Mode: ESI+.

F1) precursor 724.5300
m/z 119.0856,71 C9H11+; 121.1020,67 C9H13+; 203.1803,108 C15H23+; 266.2856,108 C18H36N+; 269.2282,63 C20H29+; 279.2698,158 C19H35O+; 361.2748,999 C23H37O3+; 362.2784,265; 364.2623,266; 583.5104,88 C39H67O3+.
-> Tentatively the lipid PE O-36:5 (C41H74NO7P, [M+H]+). tR 586 s.

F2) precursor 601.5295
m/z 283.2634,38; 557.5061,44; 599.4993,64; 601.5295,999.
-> Reads as inorganic or metal-containing ion. A better scan would help confirm this. tR 607 s.

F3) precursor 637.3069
m/z 147.1170,95 C11H15+; 337.0249,331; 393.0876,426 C15H23O8P2+; 469.1215,84 C21H27O8P2+; 525.1811,425 C25H35O8P2+; 526.1838,101; 581.2440,999 C29H43O8P2+ (loss of C4H8); 582.2475,297; 583.2494,67; 637.3046,245 C33H51O8P2+ (precursor).
-> Best ion formula, uncertain: C33H51O8P2+. tR 495 s.
Possible structures for C33H50O8P2 [M+H]+ (probability): CC(C)(C)c1ccc(OP2(=O)OCC3(CO2)COP(=O)(Oc2ccc(C(C)(C)C)cc2C(C)(C)C)OC3)c(C(C)(C)C)c1 0.47; something else 0.53

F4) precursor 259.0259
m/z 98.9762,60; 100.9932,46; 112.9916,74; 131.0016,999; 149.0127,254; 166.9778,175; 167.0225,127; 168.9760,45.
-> Reads as metal adduct ion. tR 361 s.

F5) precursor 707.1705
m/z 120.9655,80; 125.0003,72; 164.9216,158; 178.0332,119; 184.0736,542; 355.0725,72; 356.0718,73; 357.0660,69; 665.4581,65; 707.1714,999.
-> Reads as siloxane background ion. A better scan would help confirm this. tR 569 s.

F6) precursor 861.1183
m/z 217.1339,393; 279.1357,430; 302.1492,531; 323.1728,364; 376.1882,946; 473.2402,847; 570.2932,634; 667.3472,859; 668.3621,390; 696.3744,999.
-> Formula: undetermined. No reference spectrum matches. tR 271 s.

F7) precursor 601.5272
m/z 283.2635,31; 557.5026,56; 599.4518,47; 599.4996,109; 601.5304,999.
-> Reads as inorganic or metal-containing ion. A better scan would help confirm this. tR 600 s.

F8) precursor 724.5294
m/z 119.0861,84 C9H11+; 203.1802,141 C15H23+; 266.2849,128 C18H36N+; 269.2275,67 C20H29+; 279.2698,161 C19H35O+; 361.2746,999 C23H37O3+; 362.2787,278; 364.2625,276; 365.2654,72; 583.5096,93 C39H67O3+.
-> Tentatively the lipid PE O-36:5 (C41H74NO7P, [M+H]+). tR 587 s.

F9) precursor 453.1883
m/z 195.0984,52 C9H16NaO3+; 307.0041,53; 319.1126,170; 453.1883,999 C24H30NaO7+ (precursor).
-> Likely formula C24H30O7 ([M+Na]+, ion C24H30NaO7+). Likely class: Benzene and substituted derivatives. Another ion of the same compound would help confirm this. tR 346 s.

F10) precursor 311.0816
m/z 92.0500,172 C6H6N+ from *c1ccc(N)cc1; 108.0450,391 C6H6NO+; 154.0611,94 C6H8N3O2+ from *Nc1cc(OC)nc(OC)n1; 155.0688,71; 156.0116,408 C6H6NO2S+ from *S(=O)(=O)c1ccc(N)cc1; 156.0769,999 C6H10N3O2+ from *Nc1cc(OC)nc(OC)n1; 173.0583,91; 218.0234,104 C6H8N3O4S+ from *S(=O)(=O)Nc1cc(OC)nc(OC)n1; 245.1032,133 C12H13N4O2+ (loss of H2O2S); 311.0814,202 C12H15N4O4S+ (precursor).
-> [M+H]+ of C12H14N4O4S, probably Sulfadimethoxine, COc1cc(NS(=O)(=O)c2ccc(N)cc2)nc(OC)n1. Likely class: Benzene and substituted derivatives. tR 245 s.
Possible structures for C12H14N4O4S [M+H]+ (probability): Sulfadimethoxine, COc1cc(NS(=O)(=O)c2ccc(N)cc2)nc(OC)n1 0.79; sulphamoprine, COc1cc(OC)nc(NS(=O)(=O)c2ccc(N)cc2)n1 0.09; Sulfadoxine, COc1ncnc(NS(=O)(=O)c2ccc(N)cc2)c1OC 0.05; something else 0.07

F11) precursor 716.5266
m/z 109.1018,41 C8H13+; 164.0091,74; 184.0739,254 C5H15NO4P+; 237.2210,80 C16H29O+; 262.2534,102 C18H32N+; 265.2559,45; 280.2630,45 C18H34NO+; 575.5060,999 C37H67O4+; 576.5085,427; 577.5117,109.
-> Ion formula C39H75NO8P+; adduct and structure open. Likely class: Glycerophospholipids. A better scan would help confirm this. tR 563 s.

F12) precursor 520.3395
m/z 184.0733,999 C5H15NO4P+; 185.0796,90; 318.2829,47; 337.2774,71; 401.2670,103; 461.1955,53; 463.2223,98; 481.2292,325.
-> Likely the lipid LPC 18:2 (C26H50NO7P, [M+H]+). tR 383 s.

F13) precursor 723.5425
m/z 146.9812,280; 184.0752,113; 540.4763,999; 541.4771,338; 542.4722,90; 664.4717,638 C36H68NNaO6P+ (loss of C3H9N); 665.4730,278; 666.4717,127; 684.4922,135; 723.5356,397 C39H77N2NaO6P+ (precursor).
-> Likely formula C39H77N2O6P ([M+Na]+, ion C39H77N2NaO6P+). Likely class: Sphingolipids. A better scan would help confirm this. tR 491 s.

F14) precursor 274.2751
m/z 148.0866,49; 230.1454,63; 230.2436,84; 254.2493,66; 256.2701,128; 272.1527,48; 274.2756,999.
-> Best ion formula, uncertain: C16H36NO2+. tR 594 s.

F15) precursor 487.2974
m/z 263.0478,397 C13H12O4P+; 264.0524,65; 319.1104,753 C17H20O4P+; 320.1142,154; 375.1720,999 C21H28O4P+; 376.1743,222; 377.1829,31; 431.2384,105 C25H36O4P+ (loss of C4H8); 432.2425,34.
-> Tentatively CC(C)(C)c1cc2c(c(C(C)(C)C)c1)OP(=O)(O)Oc1c(cc(C(C)(C)C)cc1C(C)(C)C)C2 (C29H43O4P, [M+H]+). Likely class: Organic phosphoric acids and derivatives. tR 463 s.
Possible structures for C29H43O4P [M+H]+ (probability): CC(C)(C)c1cc2c(c(C(C)(C)C)c1)OP(=O)(O)Oc1c(cc(C(C)(C)C)cc1C(C)(C)C)C2 0.53; CC(C)(C)c1ccc2c(C(C)(C)C)c1Cc1c(C(C)(C)C)ccc(c1C(C)(C)C)OP(=O)(O)O2 0.04; COP1(=O)Oc2c(cc(C(C)(C)C)cc2C(C)(C)C)-c2cc(C(C)(C)C)cc(C(C)(C)C)c2O1 0.04; CC(C)(C)c1cc2c(c(C(C)(C)C)c1)Cc1c(cc(C(C)(C)C)cc1C(C)(C)C)OP(=O)(O)O2 0.04; something else 0.35

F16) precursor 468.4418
m/z 85.0651,52 C5H9O+; 102.0918,99 C5H12NO+; 311.2953,655 C20H39O2+; 312.2973,99; 328.3214,160 C20H42NO2+; 368.3527,999 C23H46NO2+; 369.3558,267; 370.3589,64; 468.4402,459 C29H58NO3+ (precursor).
-> Tentatively CCCCCCCCCCCCCCCCCC(=O)OCCN1C(C)(C)CC(O)CC1(C)C or a related isomer (C29H57NO3, [M+H]+). Likely class: Fatty Acyls. tR 458 s.
Possible structures for C29H57NO3 [M+H]+ (probability): CCCCCCCCCCCCCCCCCC(=O)OCCN1C(C)(C)CC(O)CC1(C)C 0.63; something else 0.37

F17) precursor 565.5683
m/z 281.2961,172 C18H37N2+; 282.2805,999 C18H36NO+; 283.2831,193; 299.3065,268 C18H39N2O+; 309.3276,194 C20H41N2+; 310.3120,994 C20H40NO+; 311.3145,211; 327.3385,233 C20H43N2O+; 328.3414,77; 565.5679,92 C36H73N2O2+ (precursor).
-> Likely N-[2-(hexadecanoylamino)ethyl]octadecanamide, CCCCCCCCCCCCCCCCCC(=O)NCCNC(=O)CCCCCCCCCCCCCCC or a close isomer (C36H72N2O2, [M+H]+). Likely class: Fatty Acyls. tR 591 s.
Possible structures for C36H72N2O2 [M+H]+ (probability): N-[2-(hexadecanoylamino)ethyl]octadecanamide, CCCCCCCCCCCCCCCCCC(=O)NCCNC(=O)CCCCCCCCCCCCCCC 0.73; something else 0.27

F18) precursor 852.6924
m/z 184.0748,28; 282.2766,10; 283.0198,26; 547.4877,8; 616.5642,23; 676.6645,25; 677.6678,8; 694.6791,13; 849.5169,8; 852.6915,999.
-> Best ion formula, uncertain: C50H95NO7P+. A better scan would help confirm this. tR 572 s.

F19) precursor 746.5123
m/z 120.9667,297; 164.0090,777 C2H8NNaO4P+; 279.2699,208 C19H35O+; 463.2227,241 C23H37NaO6P+; 602.5256,755; 603.5281,203; 605.4919,439 C39H66NaO3+; 703.4685,999 C39H69NaO7P+ (loss of C2H5N); 704.4742,486; 746.5117,912 C41H74NNaO7P+ (precursor).
-> Likely formula C41H74NO7P ([M+Na]+, ion C41H74NNaO7P+). Likely class: Glycerophospholipids. tR 588 s.

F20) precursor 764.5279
m/z 95.0871,49; 119.0863,44 C9H11+; 184.0760,77 C12H10NO+; 240.2447,37; 313.2743,47 C19H37O3+; 385.2735,48; 405.2533,52; 623.5068,999 C41H67O4+; 624.5062,407; 625.5175,116 C41H69O4+.
-> Ion formula C43H75NO8P+; adduct and structure open. Likely class: Glycerophospholipids. A better scan would help confirm this. tR 523 s.

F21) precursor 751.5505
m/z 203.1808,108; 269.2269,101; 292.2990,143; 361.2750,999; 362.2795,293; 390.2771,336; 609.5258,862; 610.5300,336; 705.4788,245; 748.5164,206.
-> Best ion formula, uncertain: C43H77NO7P+. What was isolated is the M+1 isotope of that ion. tR 598 s.

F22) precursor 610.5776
m/z 255.2323,72 C16H31O2+; 283.2642,999 C18H35O2+; 284.2674,180; 285.2716,33; 311.2950,61 C20H39O2+; 312.2979,31; 607.5262,118; 608.5360,54; 610.5778,250 C38H76NO4+ (precursor).
-> Best ion formula, uncertain: C38H76NO4+. tR 609 s.
Possible structures for C38H76NO4 [M]+ (probability): bis(2-hexadecanoyloxyethyl)-dimethylazanium, CCCCCCCCCCCCCCCC(=O)OCC[N+](C)(C)CCOC(=O)CCCCCCCCCCCCCCC 0.36; something else 0.64

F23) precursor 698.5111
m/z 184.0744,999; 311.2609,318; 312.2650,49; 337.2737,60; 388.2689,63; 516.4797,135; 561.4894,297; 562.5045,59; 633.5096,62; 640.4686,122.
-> Tentative formulas, best first: C37H74NNaO7P+ 0.10. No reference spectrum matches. tR 526 s.

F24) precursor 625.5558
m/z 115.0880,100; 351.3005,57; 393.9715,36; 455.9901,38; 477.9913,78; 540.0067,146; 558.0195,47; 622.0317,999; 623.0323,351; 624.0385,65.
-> Ion formula C37H73N2O5+; adduct and structure open. Much of the strong signal is not assigned to this ion. tR 559 s.

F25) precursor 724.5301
m/z 119.0863,74 C9H11+; 203.1797,106 C15H23+; 266.2856,135 C18H36N+; 269.2288,89 C20H29+; 279.2693,123 C19H35O+; 361.2750,999 C23H37O3+; 362.2788,216; 364.2625,269; 365.2679,74; 583.5120,96 C39H67O3+.
-> Tentatively the lipid PE O-36:5 (C41H74NO7P, [M+H]+). tR 584 s.

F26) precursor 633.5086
m/z 183.1763,50; 271.2304,61; 285.2420,46 C17H33O3+; 383.3203,53; 405.3002,56 C23H42NaO4+; 411.3491,154 C25H47O4+; 433.3284,60 C25H46NaO4+; 434.3317,38; 467.4118,58; 633.5066,999 C37H70NaO6+ (precursor).
-> Likely formula C37H70O6 ([M+Na]+, ion C37H70NaO6+). Likely class: Glycerolipids. A better scan would help confirm this. tR 530 s.

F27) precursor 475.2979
m/z 175.0145,39; 251.0477,999 C12H12O4P+; 252.0518,157; 253.0561,40; 269.0602,30; 307.1097,812 C16H20O4P+; 308.1127,118; 363.1723,599 C20H28O4P+; 364.1764,100; 419.2361,52 C24H36O4P+ (loss of C4H8).
-> Likely formula C28H43O4P ([M+H]+, ion C28H44O4P+). Likely class: Organic phosphoric acids and derivatives. tR 477 s.
Possible structures for C28H43O4P [M+H]+ (probability): bis(2,4-ditert-butylphenyl) hydrogen phosphate, CC(C)(C)c1ccc(OP(=O)(O)Oc2ccc(C(C)(C)C)cc2C(C)(C)C)c(C(C)(C)C)c1 0.30; bis(2,6-ditert-butylphenyl) hydrogen phosphate, CC(C)(C)c1cccc(C(C)(C)C)c1OP(=O)(O)Oc1c(C(C)(C)C)cccc1C(C)(C)C 0.07; CC(C)(C)CC(C)(C)c1ccc(OP(=O)(O)Oc2ccc(C(C)(C)CC(C)(C)C)cc2)cc1 0.04; bis(3,5-ditert-butylphenyl) hydrogen phosphate, CC(C)(C)c1cc(OP(=O)(O)Oc2cc(C(C)(C)C)cc(C(C)(C)C)c2)cc(C(C)(C)C)c1 0.03; something else 0.56

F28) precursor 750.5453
m/z 164.0093,125; 292.3003,89 C20H38N+; 361.2748,999 C23H37O3+; 362.2789,256; 390.2769,262 C20H41NO4P+; 391.2808,92; 609.5264,193 C41H69O3+; 610.5310,113 C37H73NO3P+; 704.4719,178; 747.5121,145.
-> Tentatively the lipid PE O-38:6 (C43H76NO7P, [M+H]+). tR 602 s.

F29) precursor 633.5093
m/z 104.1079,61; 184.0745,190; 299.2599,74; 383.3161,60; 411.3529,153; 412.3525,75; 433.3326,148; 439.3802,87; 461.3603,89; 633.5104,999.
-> Fragments with one fitting formula: 104.1079 C5H14NO+. Commonly read as 104.1079 (choline), though other structures fit. Formula: undetermined. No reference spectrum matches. tR 516 s.

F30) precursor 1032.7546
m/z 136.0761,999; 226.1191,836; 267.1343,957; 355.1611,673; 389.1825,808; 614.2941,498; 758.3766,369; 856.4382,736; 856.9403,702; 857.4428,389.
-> Formula: undetermined. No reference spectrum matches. tR 250 s.

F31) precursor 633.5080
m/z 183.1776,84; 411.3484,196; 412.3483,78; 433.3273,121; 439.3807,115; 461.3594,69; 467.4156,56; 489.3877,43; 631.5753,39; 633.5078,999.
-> Formula: undetermined. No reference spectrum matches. tR 503 s.

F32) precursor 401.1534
m/z 137.0600,37; 150.0375,223 C8H8NS+; 178.0323,999 C9H8NOS+; 179.0352,104; 180.0288,44 C8H6NO4+; 207.0591,80 C10H11N2OS+; 209.0741,35; 310.0900,80 C18H16NO2S+ (loss of C3H9NO2).
-> [M+H]+ of C21H24N2O4S, probably N-Desmethyl Diltiazem, CNCCN1C(=O)C(OC(C)=O)C(c2ccc(OC)cc2)Sc2ccccc21. Likely class: Benzothiazepines. tR 264 s.
Possible structures for C21H24N2O4S [M+H]+ (probability): N-Desmethyl Diltiazem, CNCCN1C(=O)C(OC(C)=O)C(c2ccc(OC)cc2)Sc2ccccc21 0.75; something else 0.25

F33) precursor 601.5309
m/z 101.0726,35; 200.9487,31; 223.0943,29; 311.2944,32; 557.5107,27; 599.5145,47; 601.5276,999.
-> Reads as inorganic or metal-containing ion. A better scan would help confirm this. tR 604 s.

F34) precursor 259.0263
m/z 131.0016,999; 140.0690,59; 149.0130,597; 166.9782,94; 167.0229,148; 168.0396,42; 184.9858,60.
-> Reads as metal adduct ion. tR 330 s.

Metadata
Sample origin: Homo sapiens
Acquired on: maXis
Material: saliva
Extract: methanol
Time: time point 5
Title: SEED - Saliva Metabolomics
